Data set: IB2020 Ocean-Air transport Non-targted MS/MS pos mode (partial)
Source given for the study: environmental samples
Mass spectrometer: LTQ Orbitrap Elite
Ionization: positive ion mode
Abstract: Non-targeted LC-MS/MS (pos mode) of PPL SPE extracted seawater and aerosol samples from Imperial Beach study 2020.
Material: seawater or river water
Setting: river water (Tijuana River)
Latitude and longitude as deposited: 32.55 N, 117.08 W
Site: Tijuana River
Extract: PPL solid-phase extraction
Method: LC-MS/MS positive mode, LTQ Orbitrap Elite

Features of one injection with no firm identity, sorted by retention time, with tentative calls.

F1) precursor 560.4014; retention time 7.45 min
vs [50-100%]: 89.059 [C4H9O2+]; 133.085 [C6H13O3+]. s [20-50%]: 85.101 [C6H13+]. m [5-20%]: 177.112 [C8H17O4+]; 173.153 [C10H21O2+]; 107.069 [C4H11O3+]; 117.090 [C6H13O2+]; 129.127 [C8H17O+]; 87.044 [C4H7O2+]. w [0-5%]: 69.070 [C5H9+]; 217.179 [C12H25O3+]; 73.064 [C4H9O+]; 131.070; 130.086.
Assignment: [M+NH4]+ of C26H54O11; best candidate, uncertain: CCCCCCOCCOCCOCCOCCOCCOCCOCCOCCOCCOCCO.
Candidates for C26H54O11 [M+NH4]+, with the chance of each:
0.52 CCCCCCOCCOCCOCCOCCOCCOCCOCCOCCOCCOCCO
0.03 CCC(C)CCOCCOCCOCCOCCOCCOCCOCCOCCOCCOCCO (in silico)
0.45 other

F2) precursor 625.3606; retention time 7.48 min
vs [50-100%]: 182.117 [C10H16NO2+]; 291.170 [C16H23N2O3+]; 307.201 [C17H27N2O3+]. s [20-50%]: 275.175 [C16H23N2O2+]; 208.096 [C11H14NO3+]; 333.180 [C18H25N2O4+]. m [5-20%]: 150.091 [C9H12NO+]; 625.356 [precursor]; 166.086 [C9H12NO2+]; 293.186 [C16H25N2O3+]; 301.154 [C17H21N2O3+]; 305.184 [C17H25N2O3+]. w [0-5%]: 351.191 [C18H27N2O5+]; 108.080.
Assignment: Tentative composition C34H49N4O7+.

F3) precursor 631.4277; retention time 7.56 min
vs [50-100%]: 89.059 [C4H9O2+]; 133.086 [C6H13O3+]. s [20-50%]: 85.101 [C6H13+]. m [5-20%]: 386.089; 107.070 [C4H11O3+]; 272.256; 225.213; 74.991; 55.954; 55.081; 473.707; 158.799; 177.113. w [0-5%]: 62.020.
Assignment: [M+H]+ of C30H62O13; best candidate, uncertain: CCCCCCOCCOCCOCCOCCOCCOCCOCCOCCOCCOCCOCCOCCO. Class: Organooxygen compounds.
Candidates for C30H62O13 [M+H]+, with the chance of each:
0.51 CCCCCCOCCOCCOCCOCCOCCOCCOCCOCCOCCOCCOCCOCCO
0.49 other

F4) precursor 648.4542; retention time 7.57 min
vs [50-100%]: 89.059 [C4H9O2+]; 133.086 [C6H13O3+]. s [20-50%]: 85.101 [C6H13+]. m [5-20%]: 177.112 [C8H17O4+]; 117.091 [C6H13O2+]; 173.153 [C10H21O2+]; 87.044 [C4H7O2+]; 107.070 [C4H11O3+]; 129.127 [C8H17O+]; 73.064 [C4H9O+]. w [0-5%]: 69.070; 217.179.
Assignment: [M+NH4]+ of C30H62O13; best candidate, uncertain: CCCCCCOCCOCCOCCOCCOCCOCCOCCOCCOCCOCCOCCOCCO.
Candidates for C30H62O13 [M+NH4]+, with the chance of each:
0.53 CCCCCCOCCOCCOCCOCCOCCOCCOCCOCCOCCOCCOCCOCCO
0.03 CCC(C)CCOCCOCCOCCOCCOCCOCCOCCOCCOCCOCCOCCOCCO (in silico)
0.44 other

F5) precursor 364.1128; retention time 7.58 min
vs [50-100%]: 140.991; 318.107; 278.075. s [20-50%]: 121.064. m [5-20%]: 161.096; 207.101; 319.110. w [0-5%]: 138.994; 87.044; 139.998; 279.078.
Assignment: Tentative composition C19H21ClNO4+. What was isolated is the M+2 isotope of that ion.

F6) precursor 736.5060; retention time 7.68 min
vs [50-100%]: 89.059 [C4H9O2+]; 133.085 [C6H13O3+]. s [20-50%]: 85.101 [C6H13+]; 131.070 [C6H11O3+]. m [5-20%]: 177.111 [C8H17O4+]; 117.090 [C6H13O2+]; 87.043 [C4H7O2+]; 107.070 [C4H11O3+]; 73.065 [C4H9O+]; 129.127 [C8H17O+]; 194.118. w [0-5%]: 132.073; 277.143 [C16H21O4+]; 130.086.
Assignment: Likely formula C34H70O15 ([M+NH4]+, ion C34H74NO15+). Class: Organooxygen compounds.
Candidates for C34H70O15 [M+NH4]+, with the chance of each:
0.16 CCCCCCOCCOCCOCCOCCOCCOCCOCCOCCOCCOCCOCCOCCOCCOCCO (in silico)
0.84 other

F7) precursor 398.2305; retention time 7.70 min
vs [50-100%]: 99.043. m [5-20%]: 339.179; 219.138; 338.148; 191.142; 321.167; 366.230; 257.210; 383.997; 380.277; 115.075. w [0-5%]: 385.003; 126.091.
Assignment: Low-mass fragments fit 115.075 C6H11O2+, 99.043 C5H7O2+.

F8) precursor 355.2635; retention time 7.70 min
vs [50-100%]: 355.263 [precursor]. m [5-20%]: 313.106. w [0-5%]: 151.075 [C9H11O2+]; 337.247; 213.162 [C16H21+ (loss of C8H14O2)]; 203.105 [C13H15O2+ (loss of C11H20)]; 227.178 [C17H23+ (loss of C7H12O2)]; 99.043 [C5H7O2+]; 247.169 [C16H23O2+ (loss of C8H12)]; 199.147 [C15H19+ (loss of C9H16O2)]; 245.152 [C16H21O2+ (loss of C8H14)]; 281.080; 145.101 [C11H13+]; 147.116 [C11H15+].
Assignment: Tentative composition C24H35O2+. This scan alone may not settle the call.

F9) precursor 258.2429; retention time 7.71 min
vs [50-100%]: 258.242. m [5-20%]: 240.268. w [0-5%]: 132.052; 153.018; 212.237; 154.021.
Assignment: Composition C15H32NO2+; not identified further.

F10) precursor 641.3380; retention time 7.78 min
vs [50-100%]: 349.157; 275.175 [C16H23N2O2+]; 224.074 [C11H14NO2S+]. s [20-50%]: 150.091 [C9H12NO+]. m [5-20%]: 307.147; 335.140; 210.058; 166.068 [C9H12NS+]; 182.117 [C10H16NO2+]; 194.118 [C11H16NO2+]; 293.183; 182.063 [C9H12NOS+]; 291.151 [C16H23N2OS+]; 307.201 [C17H27N2O3+].
Assignment: Tentative composition C34H49N4O6S+.

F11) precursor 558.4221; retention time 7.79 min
vs [50-100%]: 117.091 [C6H13O2+]; 59.049 [C3H7O+]; 131.070 [C6H11O3+]. s [20-50%]: 117.054 [C5H9O3+]; 145.085 [C7H13O3+]; 175.132 [C9H19O3+]; 73.065 [C4H9O+]. m [5-20%]: 115.075 [C6H11O2+]; 434.216; 433.218; 431.224; 233.174 [C12H25O4+]; 385.208; 427.245.
Assignment: Likely PPG (9), CC(O)COC(C)COC(C)COC(C)COC(C)COC(C)COC(C)COC(C)COC(C)CO (C27H56O10, [M+NH4]+). Class: Organooxygen compounds.
Candidates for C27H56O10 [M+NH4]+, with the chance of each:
0.75 PPG (9), CC(O)COC(C)COC(C)COC(C)COC(C)COC(C)COC(C)COC(C)COC(C)CO
0.25 other

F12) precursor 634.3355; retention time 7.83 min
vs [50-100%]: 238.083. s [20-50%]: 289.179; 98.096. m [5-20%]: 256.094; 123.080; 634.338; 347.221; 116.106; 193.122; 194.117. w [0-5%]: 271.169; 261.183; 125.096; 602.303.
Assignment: Low-mass fragments fit 123.080 C8H11O+, 98.096 C6H12N+. Formula candidates: C35H49NNaO8+ (score 0.29, explains 90%).

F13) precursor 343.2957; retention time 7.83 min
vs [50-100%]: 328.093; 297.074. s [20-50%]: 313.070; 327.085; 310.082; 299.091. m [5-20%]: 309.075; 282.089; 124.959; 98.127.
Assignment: Composition C19H39N2O3+; not identified further. This scan alone may not settle the call.

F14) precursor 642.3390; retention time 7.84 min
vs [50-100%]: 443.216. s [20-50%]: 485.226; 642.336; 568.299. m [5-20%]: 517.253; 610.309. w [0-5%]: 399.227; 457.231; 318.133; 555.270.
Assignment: Formula candidates: C34H48N3O9+ (score 0.12, explains 95%).

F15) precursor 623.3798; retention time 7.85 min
vs [50-100%]: 498.295 [C28H40N3O5+ (loss of C7H11NO)]; 499.298. s [20-50%]: 373.211 [C21H29N2O4+]. m [5-20%]: 374.214 [C16H30N4O6+•]; 623.378 [precursor]; 500.301.
Assignment: Tentative composition C35H51N4O6+.

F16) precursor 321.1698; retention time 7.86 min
vs [50-100%]: 177.054 [C10H9O3+ (loss of C8H16O2)]; 205.122 [C13H17O2+ (loss of C5H8O3)]; 321.169 [precursor]; 117.054 [C5H9O3+]. s [20-50%]: 196.133. m [5-20%]: 91.054 [C7H7+]; 175.111 [C12H15O+ (loss of C6H10O4)]; 228.231; 265.142 [C15H21O4+ (loss of C3H4O)]; 228.196; 255.086; 261.148 [C16H21O3+ (loss of C2H4O2)]; 147.044 [C9H7O2+ (loss of C9H18O3)]; 206.125.
Assignment: Tentative composition C18H25O5+. This scan alone may not settle the call.

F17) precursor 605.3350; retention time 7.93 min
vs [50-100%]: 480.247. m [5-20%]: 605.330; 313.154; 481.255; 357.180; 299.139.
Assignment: Formula candidates: C29H50N4NaO6S+ (score 0.12, explains 100%).

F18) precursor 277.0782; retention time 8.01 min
vs [50-100%]: 277.077 [precursor]; 165.069 [C13H9+ (loss of C6H5Cl)]. m [5-20%]: 242.108 [C19H14+•]; 241.101 [C19H13+ (loss of HCl)]; 165.054; 166.073; 199.030 [C13H8Cl+ (loss of C6H6)]. w [0-5%]: 211.060; 243.112; 193.049.
Assignment: [M+H-H2O]+ of C19H15ClO; a weak lead is (2-Chlorophenyl)diphenylmethanol, OC(c1ccccc1)(c1ccccc1)c1ccccc1Cl or something close to it. Class: Triphenyl compounds.
Candidates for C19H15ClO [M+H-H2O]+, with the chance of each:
0.49 (2-Chlorophenyl)diphenylmethanol, OC(c1ccccc1)(c1ccccc1)c1ccccc1Cl
0.03 (4-chlorophenyl)-diphenylmethanol, OC(c1ccccc1)(c1ccccc1)c1ccc(Cl)cc1
0.48 other

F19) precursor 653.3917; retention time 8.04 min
vs [50-100%]: 372.203 [C21H28N2O4+•]; 371.195 [C21H27N2O4+]; 528.268 [C28H38N3O7+ (loss of C8H15N)]. s [20-50%]: 510.258 [C28H36N3O6+ (loss of C8H17NO)]; 427.221 [C24H31N2O5+]. m [5-20%]: 441.236 [C25H33N2O5+]; 347.141 [C26H19O+]; 335.161; 317.150 [C17H21N2O4+]; 496.273; 224.074; 126.091 [C7H12NO+]; 194.119; 349.157 [C26H21O+].
Assignment: Tentative composition C36H53N4O7+. This scan alone may not settle the call.

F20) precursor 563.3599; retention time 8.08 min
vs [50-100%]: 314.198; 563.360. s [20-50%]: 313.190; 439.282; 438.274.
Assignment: Formula candidates: C33H47N4O4+ (score 0.16, explains 100%).

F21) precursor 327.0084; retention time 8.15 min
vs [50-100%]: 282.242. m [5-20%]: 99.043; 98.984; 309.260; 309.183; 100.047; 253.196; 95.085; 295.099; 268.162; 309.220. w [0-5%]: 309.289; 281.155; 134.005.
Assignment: Tentative composition C9H19Cl3O4P+. This scan alone may not settle the call.

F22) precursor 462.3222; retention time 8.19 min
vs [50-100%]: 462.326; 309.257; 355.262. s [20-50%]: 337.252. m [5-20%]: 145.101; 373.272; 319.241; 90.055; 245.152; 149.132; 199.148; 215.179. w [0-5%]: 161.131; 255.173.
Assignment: Formula candidates: C27H44NO5+ (score 0.87, explains 81%). Under C27H44NO5+: fragment formulas: 373.272 C24H37O3+, 355.262 C24H35O2+, 337.252 C24H33O+, 319.241 C24H31+, 309.257 C23H33+, 255.173 C18H23O+, 245.152 C16H21O2+, 215.179 C16H23+, 161.131 C12H17+, 149.132 C11H17+, 145.101 C11H13+, 90.055 C3H8NO2+.

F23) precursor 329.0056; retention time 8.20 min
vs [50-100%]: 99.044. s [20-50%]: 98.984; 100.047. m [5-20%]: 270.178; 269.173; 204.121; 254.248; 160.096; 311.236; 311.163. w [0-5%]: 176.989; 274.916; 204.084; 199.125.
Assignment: Low-mass fragments fit 99.044 C5H7O2+.

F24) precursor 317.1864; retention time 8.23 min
vs [50-100%]: 317.185 [precursor]; 243.148 [C15H19N2O+ (loss of C3H6O2)]. m [5-20%]: 244.152; 285.159 [C17H21N2O2+ (loss of CH4O)]; 180.101 [C10H14NO2+ (loss of C8H11NO)]. w [0-5%]: 226.216.
Assignment: [M+H]+ of C18H24N2O3; a weak lead is CCC1=C(C)C(=O)NC1=Cc1[nH]c(C)c(CCC(=O)OC)c1C or something close to it.
Candidates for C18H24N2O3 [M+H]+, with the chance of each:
0.14 CCC1=C(C)C(=O)NC1=Cc1[nH]c(C)c(CCC(=O)OC)c1C
0.04 CCC1=C(C)C(=O)NC1=Cc1[nH]c(C)c(C)c1CCC(=O)OC
0.82 other

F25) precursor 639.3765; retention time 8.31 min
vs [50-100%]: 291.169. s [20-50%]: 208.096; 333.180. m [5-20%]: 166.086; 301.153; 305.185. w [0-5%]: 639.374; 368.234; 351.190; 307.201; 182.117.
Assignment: Formula candidates: C35H51N4O7+ (score 0.12, explains 94%).

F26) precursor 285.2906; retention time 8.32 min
vs [50-100%]: 240.232 [C15H30NO+ (loss of C2H7N)]; 285.290 [precursor]. m [5-20%]: 241.235.
Assignment: Likely formula C17H36N2O ([M+H]+, ion C17H37N2O+).
Candidates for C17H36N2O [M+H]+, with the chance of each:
0.30 N-[3-(Dimethylamino)propyl]dodecanamide, CCCCCCCCCCCC(=O)NCCCN(C)C
0.07 N-[2-(dimethylamino)ethyl]tridecanamide, CCCCCCCCCCCCC(=O)NCCN(C)C
0.06 N-[3-(ethylamino)propyl]dodecanamide, CCCCCCCCCCCC(=O)NCCCNCC
0.57 other

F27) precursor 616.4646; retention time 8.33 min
vs [50-100%]: 117.091 [C6H13O2+]; 59.049 [C3H7O+]. s [20-50%]: 175.133 [C9H19O3+]; 117.054 [C5H9O3+]; 145.085 [C7H13O3+]; 131.070 [C6H11O3+]. m [5-20%]: 73.064 [C4H9O+]; 133.086 [C6H13O3+]; 216.159 [C11H22NO3+]; 89.059 [C4H9O2+ from *COC(C)CO]; 115.075 [C6H11O2+]; 217.162; 275.204; 233.173 [C12H25O4+].
Assignment: Likely PPG (10), CC(O)COC(C)COC(C)COC(C)COC(C)COC(C)COC(C)COC(C)COC(C)COC(C)CO (C30H62O11, [M+NH4]+).
Candidates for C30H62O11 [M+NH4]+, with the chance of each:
0.77 PPG (10), CC(O)COC(C)COC(C)COC(C)COC(C)COC(C)COC(C)COC(C)COC(C)COC(C)CO
0.23 other

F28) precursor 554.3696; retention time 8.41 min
vs [50-100%]: 158.117 [C8H16NO2+]; 200.237 [C13H30N+]. s [20-50%]: 116.107 [C6H14NO+]. m [5-20%]: 429.256; 315.169; 116.070 [C5H10NO2+]; 98.096 [C6H12N+]; 355.220; 133.086; 228.233; 89.060; 183.175 [C12H23O+]; 397.231; 428.251.
Assignment: Likely formula C30H51NO8 ([M+H]+, ion C30H52NO8+).
Candidates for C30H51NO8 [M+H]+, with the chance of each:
0.30 CCC1OC(=O)CC(O)C(C)C(OC2OC(C)CC(N(C)C)C2O)C(C)CC(C)C(=O)C=CC2(C)OC2C1C
0.27 Izenamicin B2, CCC1OC(=O)CC(O)C(C)C(OC2OC(C)CC(N(C)C)C2O)C(C)CC(C)C(=O)C=CC(C)=CC1CO
0.11 CCC1OC(=O)C(C)=CC(C)C(OC2OC(C)CC(N(C)C)C2O)C(C)(OC)CC(C)C(=O)C(C)=CC1(C)O
0.05 CCC1OC(=O)C(C)C(O)C(C)C(OC2OC(C)CC(N(C)C)C2O)C(C)(OC)CC(C)=C2OC1(C)C=C2C
0.27 other

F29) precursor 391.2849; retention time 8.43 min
vs [50-100%]: 309.257 [C23H33+ (loss of CH6O4)]; 355.262 [C24H35O2+ (loss of 2 H2O)]. s [20-50%]: 333.070; 337.252 [C24H33O+ (loss of 3 H2O)]; 331.055. m [5-20%]: 373.273 [C24H37O3+ (loss of H2O)]; 145.100 [C11H13+]; 149.132 [C11H17+]; 341.210; 215.178 [C16H23+ (loss of C8H16O4)]; 319.242; 200.231; 133.101 [C10H13+]; 327.268 [C23H35O+ (loss of CH2O2 + H2O)].
Assignment: [M+H]+ of C24H38O4; a weak lead is 12-Ketolithocholic acid, CC(CCC(=O)O)C1CCC2C3CCC4CC(O)CCC4(C)C3CC(=O)C12C or something close to it.
Candidates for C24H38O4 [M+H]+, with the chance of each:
0.45 12-Ketolithocholic acid, CC(CCC(=O)O)C1CCC2C3CCC4CC(O)CCC4(C)C3CC(=O)C12C
0.09 7beta-Hydroxy-12-oxo-5beta-cholan-24-oic Acid, CC(CCC(=O)O)C1CCC2C3C(O)CC4CCCCC4(C)C3CC(=O)C12C
0.03 CC(CC(O)C(=O)O)C1CCC2C3CCC4CCCCC4(C)C3CC(=O)C12C
0.43 other
